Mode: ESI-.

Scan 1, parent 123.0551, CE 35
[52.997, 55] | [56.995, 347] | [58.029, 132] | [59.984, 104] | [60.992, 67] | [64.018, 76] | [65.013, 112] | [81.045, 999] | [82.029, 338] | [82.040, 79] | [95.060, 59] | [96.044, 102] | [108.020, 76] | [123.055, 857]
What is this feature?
Neutral losses: C2H2O to 81.045. The spectrum may be mixed. RT = 2.5 min

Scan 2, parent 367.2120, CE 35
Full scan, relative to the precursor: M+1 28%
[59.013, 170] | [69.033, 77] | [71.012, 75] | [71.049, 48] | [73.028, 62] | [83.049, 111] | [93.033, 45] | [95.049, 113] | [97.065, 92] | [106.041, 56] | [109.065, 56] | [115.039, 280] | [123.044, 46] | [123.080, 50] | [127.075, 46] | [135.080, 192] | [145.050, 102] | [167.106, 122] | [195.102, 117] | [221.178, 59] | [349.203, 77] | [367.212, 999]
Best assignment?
Ion formula probably C20H31O6-. A better scan would help confirm this. RT = 2.2 min

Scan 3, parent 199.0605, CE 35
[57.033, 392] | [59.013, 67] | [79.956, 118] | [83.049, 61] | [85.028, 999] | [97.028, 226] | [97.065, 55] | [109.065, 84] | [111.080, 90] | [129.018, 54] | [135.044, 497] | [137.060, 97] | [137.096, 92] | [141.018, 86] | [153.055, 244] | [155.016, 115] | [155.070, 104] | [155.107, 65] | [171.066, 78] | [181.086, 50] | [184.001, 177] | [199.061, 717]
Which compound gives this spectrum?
Ion formula probably C9H11O5-. This ion alone may not settle the call. The spectrum may be mixed. RT = 2.4 min

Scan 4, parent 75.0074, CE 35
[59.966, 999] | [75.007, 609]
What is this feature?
Reads as inorganic or metal-containing ion. A better scan would help confirm this. Confidence 0.78. RT = 2.5 min

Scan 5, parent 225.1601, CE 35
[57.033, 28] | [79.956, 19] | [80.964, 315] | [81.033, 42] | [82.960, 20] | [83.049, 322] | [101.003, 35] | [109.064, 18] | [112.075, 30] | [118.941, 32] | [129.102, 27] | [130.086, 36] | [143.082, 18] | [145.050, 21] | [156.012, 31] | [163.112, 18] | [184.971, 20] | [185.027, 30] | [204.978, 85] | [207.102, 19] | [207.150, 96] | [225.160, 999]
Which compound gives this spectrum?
Composition C12H21N2O2-; not identified further. A better scan would help confirm this. The spectrum may be mixed. RT = 2.3 min

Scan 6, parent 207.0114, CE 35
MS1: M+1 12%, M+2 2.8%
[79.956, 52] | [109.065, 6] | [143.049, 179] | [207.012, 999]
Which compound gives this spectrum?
Composition C10H7O3S-; not identified further. A better scan would help confirm this. RT = 2.3 min

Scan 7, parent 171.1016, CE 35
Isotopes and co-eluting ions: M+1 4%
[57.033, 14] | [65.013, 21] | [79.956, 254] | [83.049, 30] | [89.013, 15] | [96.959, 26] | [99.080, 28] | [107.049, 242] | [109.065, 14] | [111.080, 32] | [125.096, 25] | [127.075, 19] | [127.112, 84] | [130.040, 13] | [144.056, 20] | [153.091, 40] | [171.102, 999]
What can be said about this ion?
Composition C9H15O3-; not identified further. A better scan would help confirm this. RT = 2.2 min

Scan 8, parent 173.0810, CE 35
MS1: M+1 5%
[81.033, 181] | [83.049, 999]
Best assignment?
C8H13O4-; most likely C8H14O4 as [M-H]-. No structure assigned. RT = 2.2 min

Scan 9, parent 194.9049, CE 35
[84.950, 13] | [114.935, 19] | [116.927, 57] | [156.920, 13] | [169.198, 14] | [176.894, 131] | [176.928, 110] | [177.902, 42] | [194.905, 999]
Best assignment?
Reads as inorganic or metal-containing ion. Confidence 0.80. RT = 2.6 min

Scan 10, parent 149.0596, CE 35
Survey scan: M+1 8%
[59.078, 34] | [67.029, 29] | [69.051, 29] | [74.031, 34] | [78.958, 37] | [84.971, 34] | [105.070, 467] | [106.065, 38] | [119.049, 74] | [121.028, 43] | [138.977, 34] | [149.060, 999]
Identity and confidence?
Neutral losses: CH2O to 119.049, CO2 to 105.070. RT = 2.2 min

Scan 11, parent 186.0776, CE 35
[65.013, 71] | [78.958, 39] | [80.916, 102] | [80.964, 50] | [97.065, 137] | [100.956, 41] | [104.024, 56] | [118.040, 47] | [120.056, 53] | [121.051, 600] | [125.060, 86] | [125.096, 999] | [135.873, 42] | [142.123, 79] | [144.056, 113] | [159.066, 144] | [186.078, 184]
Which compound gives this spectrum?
Composition C9H8N5-; not identified further. A better scan would help confirm this. RT = 2.5 min

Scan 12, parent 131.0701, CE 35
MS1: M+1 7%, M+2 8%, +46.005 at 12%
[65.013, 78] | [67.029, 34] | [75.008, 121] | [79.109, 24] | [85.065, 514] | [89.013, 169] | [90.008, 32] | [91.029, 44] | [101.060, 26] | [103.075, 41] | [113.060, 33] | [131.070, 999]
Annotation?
Neutral losses: CH2O2 to 85.065, C4H8 to 75.008. RT = 2.3 min

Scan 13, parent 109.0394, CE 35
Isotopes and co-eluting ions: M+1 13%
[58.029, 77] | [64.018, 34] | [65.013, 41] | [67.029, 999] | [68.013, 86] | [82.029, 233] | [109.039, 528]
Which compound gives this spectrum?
Neutral losses: HCN to 82.029, C2H2O to 67.029. RT = 2.5 min

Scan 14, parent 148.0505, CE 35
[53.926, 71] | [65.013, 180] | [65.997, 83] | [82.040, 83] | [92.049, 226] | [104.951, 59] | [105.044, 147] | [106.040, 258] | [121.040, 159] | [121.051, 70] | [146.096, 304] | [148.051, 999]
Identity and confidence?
Neutral losses: HCN to 121.040, C2H2O to 106.040, HNCO to 105.044. RT = 2.5 min

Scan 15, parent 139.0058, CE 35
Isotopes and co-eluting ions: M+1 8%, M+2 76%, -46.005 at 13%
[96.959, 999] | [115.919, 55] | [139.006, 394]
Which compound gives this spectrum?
Neutral losses: C3H6 to 96.959. Formula candidates: C4H8FS2- (53% of fragment height). RT = 2.5 min

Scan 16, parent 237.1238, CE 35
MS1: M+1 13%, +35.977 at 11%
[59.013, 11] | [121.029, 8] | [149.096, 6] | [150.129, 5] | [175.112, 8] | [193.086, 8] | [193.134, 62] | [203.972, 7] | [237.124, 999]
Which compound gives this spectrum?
Composition C12H17N2O3-; not identified further. A better scan would help confirm this. RT = 2.4 min

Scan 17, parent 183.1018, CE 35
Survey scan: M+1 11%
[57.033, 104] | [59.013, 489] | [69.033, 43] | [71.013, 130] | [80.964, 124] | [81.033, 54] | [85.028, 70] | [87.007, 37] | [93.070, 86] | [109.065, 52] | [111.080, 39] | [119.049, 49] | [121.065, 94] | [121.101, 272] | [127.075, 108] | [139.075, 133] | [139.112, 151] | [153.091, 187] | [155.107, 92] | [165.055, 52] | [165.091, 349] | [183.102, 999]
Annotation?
Composition C10H15O3-; not identified further. A better scan would help confirm this. RT = 2.4 min

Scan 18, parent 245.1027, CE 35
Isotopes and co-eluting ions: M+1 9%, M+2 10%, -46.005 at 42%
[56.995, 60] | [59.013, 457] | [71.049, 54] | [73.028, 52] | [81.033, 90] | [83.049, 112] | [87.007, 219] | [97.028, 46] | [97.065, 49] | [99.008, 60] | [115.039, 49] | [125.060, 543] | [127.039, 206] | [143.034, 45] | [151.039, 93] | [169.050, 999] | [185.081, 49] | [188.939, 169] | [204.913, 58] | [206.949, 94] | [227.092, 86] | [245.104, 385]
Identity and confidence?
Ion formula probably C11H17O6-. RT = 2.4 min

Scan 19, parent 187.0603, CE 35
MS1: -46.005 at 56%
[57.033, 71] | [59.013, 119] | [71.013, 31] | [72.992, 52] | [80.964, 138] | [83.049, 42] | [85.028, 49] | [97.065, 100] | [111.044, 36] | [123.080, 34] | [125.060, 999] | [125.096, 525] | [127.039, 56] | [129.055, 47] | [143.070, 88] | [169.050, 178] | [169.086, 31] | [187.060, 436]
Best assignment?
Ion formula probably C8H11O5-. A better scan would help confirm this. RT = 2.4 min

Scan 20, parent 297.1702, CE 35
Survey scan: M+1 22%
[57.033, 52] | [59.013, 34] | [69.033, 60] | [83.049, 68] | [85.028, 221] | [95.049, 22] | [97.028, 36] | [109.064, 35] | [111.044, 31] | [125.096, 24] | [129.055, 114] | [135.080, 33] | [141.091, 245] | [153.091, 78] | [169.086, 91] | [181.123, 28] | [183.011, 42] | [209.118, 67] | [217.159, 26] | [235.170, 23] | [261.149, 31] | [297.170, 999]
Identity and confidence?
Composition C16H25O5-; not identified further. A better scan would help confirm this. RT = 2.4 min

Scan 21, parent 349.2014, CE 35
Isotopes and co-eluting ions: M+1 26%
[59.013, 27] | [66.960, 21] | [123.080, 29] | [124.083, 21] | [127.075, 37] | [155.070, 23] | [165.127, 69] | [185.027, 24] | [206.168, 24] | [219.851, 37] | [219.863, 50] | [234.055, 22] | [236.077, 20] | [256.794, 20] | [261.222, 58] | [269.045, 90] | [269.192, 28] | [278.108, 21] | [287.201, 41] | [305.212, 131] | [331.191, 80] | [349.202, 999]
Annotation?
C20H29O5-; most likely C20H30O5 as [M-H]-. No structure assigned. RT = 2.3 min

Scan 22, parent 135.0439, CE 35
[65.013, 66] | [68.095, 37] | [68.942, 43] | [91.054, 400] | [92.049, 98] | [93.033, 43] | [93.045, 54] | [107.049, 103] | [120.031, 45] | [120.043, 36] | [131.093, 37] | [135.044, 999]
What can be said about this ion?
Neutral losses: CO to 107.049, C2H2O to 93.033, CO2 to 91.054. RT = 2.4 min

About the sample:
MS platform: Q Exactive
Study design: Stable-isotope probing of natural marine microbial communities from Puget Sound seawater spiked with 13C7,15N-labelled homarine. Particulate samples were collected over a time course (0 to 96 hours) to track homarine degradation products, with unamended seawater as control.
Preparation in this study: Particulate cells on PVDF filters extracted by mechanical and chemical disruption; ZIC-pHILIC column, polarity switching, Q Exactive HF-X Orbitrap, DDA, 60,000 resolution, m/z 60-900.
Treatment: 13C7,15N-labelled homarine
Method: HILIC negative mode DDA
Dose: 90 nM
Latitude and longitude as deposited: 48.15 N, 123.01 W
Time: 48 hours
Setting: Puget Sound seawater, 8 m depth, summer
Material: marine particulate matter on filter
Data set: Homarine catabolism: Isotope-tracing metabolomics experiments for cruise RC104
